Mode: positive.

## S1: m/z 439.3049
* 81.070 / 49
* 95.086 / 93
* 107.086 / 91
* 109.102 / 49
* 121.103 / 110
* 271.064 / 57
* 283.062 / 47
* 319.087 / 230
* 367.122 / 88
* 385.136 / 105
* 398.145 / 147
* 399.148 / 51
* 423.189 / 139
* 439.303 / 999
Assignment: Small ions: 109.102 C8H13+, 107.086 C8H11+, 95.086 C7H11+, 81.070 C6H9+. Formula: undetermined. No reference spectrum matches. Eluted at 4.3 min.

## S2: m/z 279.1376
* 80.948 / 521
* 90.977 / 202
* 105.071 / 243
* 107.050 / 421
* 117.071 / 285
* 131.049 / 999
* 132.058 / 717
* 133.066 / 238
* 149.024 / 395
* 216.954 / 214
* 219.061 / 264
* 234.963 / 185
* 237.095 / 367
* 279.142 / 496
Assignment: Small ions: 105.071 C8H9+. Formula: undetermined. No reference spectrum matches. Eluted at 4.3 min.

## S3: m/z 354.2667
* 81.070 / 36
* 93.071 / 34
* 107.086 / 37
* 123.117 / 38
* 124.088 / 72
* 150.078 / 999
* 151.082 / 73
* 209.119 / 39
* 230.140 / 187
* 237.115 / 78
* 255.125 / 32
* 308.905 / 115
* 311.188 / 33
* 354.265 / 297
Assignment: Likely formula C21H32N5 ([M]+, ion C21H32N5+). Eluted at 4.6 min.
Candidates for C21H32N5 [M]+, with the chance of each: 0.43 CC(C)=CCCC(C)=CCCC(C)=CCn1c[n+](C)c2ncnc(N)c21; 0.57 none of these
Peak assignments: 124.088: C6H10N3+; 150.078: C6H8N5+; 230.140: C12H16N5+ (C9H16 lost); 354.265: C21H32N5+ precursor

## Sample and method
Source: Zea mays with Bacillus subtilis
MS platform: Q-Exactive
Preparation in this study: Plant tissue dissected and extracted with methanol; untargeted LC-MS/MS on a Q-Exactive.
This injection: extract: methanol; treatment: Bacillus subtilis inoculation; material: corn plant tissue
Dataset: Corn-Bacillus Interaction V
Keywords: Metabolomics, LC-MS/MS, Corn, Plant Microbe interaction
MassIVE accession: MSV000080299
